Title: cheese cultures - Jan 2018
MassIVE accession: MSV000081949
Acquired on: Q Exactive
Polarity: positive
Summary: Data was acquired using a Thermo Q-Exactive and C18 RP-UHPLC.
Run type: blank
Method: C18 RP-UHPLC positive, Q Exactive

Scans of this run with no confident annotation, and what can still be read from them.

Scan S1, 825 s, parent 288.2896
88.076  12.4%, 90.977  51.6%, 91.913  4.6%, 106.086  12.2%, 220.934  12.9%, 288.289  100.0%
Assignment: Best ion formula, uncertain: C17H38NO2+.

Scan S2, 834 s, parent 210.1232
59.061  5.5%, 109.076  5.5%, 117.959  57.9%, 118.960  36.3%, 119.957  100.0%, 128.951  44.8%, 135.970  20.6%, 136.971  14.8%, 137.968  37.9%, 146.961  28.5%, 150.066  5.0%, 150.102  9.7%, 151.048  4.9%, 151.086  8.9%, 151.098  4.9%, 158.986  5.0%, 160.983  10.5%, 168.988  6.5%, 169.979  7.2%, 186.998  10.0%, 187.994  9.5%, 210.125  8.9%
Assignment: No annotation.

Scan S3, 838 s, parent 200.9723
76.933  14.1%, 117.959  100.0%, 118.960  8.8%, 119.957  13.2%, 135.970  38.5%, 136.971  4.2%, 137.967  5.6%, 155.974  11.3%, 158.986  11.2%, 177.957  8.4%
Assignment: Reads as inorganic or metal-containing ion.

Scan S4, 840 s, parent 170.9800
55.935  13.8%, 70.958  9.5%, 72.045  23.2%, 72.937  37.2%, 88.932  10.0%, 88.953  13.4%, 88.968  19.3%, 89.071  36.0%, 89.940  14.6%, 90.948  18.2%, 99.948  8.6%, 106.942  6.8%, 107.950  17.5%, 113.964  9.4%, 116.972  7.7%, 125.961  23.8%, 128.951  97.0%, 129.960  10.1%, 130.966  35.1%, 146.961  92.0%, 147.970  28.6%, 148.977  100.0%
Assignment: Reads as inorganic or metal-containing ion.

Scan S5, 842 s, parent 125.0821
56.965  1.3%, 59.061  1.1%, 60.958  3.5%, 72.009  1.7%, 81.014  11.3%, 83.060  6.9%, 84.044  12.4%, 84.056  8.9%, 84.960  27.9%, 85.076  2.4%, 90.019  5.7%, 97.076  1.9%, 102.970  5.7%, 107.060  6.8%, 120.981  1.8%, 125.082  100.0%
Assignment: Best ion formula, uncertain: C5H9N4+.

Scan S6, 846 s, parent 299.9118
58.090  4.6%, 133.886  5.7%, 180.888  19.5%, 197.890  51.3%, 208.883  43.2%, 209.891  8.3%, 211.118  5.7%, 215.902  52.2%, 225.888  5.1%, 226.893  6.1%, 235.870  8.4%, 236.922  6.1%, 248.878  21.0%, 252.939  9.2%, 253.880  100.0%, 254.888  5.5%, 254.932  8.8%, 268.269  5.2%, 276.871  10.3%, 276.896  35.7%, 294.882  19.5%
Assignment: Reads as inorganic or metal-containing ion.

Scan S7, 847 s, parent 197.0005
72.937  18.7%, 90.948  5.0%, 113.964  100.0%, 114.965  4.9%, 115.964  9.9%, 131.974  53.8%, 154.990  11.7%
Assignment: Reads as inorganic or metal-containing ion.

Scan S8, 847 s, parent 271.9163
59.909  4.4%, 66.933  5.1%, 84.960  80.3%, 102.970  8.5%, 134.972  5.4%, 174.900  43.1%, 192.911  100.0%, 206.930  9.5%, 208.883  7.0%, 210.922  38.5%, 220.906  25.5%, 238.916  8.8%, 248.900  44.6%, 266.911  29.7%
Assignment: Reads as inorganic or metal-containing ion.

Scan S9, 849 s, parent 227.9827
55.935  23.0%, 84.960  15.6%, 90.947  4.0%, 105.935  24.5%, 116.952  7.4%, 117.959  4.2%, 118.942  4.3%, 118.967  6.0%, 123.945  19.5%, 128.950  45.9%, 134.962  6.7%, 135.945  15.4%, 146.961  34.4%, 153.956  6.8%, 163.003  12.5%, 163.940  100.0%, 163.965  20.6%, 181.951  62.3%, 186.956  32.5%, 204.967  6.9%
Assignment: Reads as inorganic or metal-containing ion.

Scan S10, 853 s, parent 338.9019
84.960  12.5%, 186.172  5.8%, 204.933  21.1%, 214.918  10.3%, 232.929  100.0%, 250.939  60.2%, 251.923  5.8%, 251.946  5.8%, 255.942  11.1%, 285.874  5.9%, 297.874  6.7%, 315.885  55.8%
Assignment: Reads as inorganic or metal-containing ion.

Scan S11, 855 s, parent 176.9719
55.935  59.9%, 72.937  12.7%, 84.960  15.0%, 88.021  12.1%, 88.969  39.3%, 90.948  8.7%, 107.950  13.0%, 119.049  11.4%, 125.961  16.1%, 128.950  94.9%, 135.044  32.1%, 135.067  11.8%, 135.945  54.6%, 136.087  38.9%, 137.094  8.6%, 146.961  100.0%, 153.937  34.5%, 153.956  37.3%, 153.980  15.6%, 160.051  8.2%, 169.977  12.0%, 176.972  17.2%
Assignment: Reads as inorganic or metal-containing ion.

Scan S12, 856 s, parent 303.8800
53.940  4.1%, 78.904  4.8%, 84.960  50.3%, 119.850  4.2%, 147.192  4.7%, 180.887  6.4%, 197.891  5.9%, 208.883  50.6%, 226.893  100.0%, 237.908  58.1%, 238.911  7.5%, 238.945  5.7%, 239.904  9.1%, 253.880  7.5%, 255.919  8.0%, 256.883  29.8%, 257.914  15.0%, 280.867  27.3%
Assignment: Reads as inorganic or metal-containing ion.

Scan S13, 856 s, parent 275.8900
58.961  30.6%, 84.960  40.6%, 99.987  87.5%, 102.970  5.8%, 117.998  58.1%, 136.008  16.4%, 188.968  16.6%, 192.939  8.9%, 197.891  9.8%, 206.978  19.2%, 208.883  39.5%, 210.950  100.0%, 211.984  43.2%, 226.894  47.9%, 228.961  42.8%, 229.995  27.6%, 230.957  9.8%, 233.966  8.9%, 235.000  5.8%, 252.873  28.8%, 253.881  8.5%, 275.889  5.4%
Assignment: Reads as inorganic or metal-containing ion.

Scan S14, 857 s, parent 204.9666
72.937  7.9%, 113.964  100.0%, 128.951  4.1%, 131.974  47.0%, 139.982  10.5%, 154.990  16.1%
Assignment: Reads as inorganic or metal-containing ion.

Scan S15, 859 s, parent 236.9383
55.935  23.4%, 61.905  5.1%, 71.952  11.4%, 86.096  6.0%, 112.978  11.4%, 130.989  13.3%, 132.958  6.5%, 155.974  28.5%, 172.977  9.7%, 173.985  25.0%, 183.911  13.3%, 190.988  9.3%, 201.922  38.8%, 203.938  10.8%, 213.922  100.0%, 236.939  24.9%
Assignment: Reads as inorganic or metal-containing ion.

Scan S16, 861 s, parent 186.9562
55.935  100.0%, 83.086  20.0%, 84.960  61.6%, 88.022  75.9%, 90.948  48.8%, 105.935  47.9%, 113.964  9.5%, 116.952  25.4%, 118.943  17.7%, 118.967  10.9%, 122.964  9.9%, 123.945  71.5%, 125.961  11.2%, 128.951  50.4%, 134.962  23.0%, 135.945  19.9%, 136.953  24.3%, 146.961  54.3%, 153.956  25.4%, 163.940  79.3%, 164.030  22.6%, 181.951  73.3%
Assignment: Reads as inorganic or metal-containing ion.

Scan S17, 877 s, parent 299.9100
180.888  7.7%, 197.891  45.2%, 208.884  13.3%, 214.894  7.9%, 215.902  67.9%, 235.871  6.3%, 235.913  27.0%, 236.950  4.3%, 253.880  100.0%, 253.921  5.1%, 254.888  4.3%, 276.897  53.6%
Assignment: Reads as inorganic or metal-containing ion.

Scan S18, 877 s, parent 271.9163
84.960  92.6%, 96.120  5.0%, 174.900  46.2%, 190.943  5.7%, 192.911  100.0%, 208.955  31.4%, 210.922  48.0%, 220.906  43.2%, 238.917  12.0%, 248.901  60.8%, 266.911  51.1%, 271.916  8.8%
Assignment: Reads as inorganic or metal-containing ion.

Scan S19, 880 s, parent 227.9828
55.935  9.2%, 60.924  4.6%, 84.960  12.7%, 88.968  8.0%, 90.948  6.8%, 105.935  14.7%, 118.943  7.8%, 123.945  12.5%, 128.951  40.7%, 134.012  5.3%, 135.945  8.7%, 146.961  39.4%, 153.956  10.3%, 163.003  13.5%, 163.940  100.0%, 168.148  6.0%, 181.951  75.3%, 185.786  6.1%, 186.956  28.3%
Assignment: Reads as inorganic or metal-containing ion.

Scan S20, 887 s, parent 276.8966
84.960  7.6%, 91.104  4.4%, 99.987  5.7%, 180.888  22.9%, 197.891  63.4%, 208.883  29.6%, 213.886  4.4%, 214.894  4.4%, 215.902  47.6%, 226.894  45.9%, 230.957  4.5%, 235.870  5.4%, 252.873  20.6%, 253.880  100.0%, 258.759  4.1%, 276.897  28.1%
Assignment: Reads as inorganic or metal-containing ion.

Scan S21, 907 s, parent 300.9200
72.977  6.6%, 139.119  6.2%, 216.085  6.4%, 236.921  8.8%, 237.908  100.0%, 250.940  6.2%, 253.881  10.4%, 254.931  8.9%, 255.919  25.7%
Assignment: Reads as inorganic or metal-containing ion.

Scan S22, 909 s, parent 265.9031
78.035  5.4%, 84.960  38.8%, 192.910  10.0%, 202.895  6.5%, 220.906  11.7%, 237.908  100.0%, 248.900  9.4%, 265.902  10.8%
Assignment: Reads as inorganic or metal-containing ion.
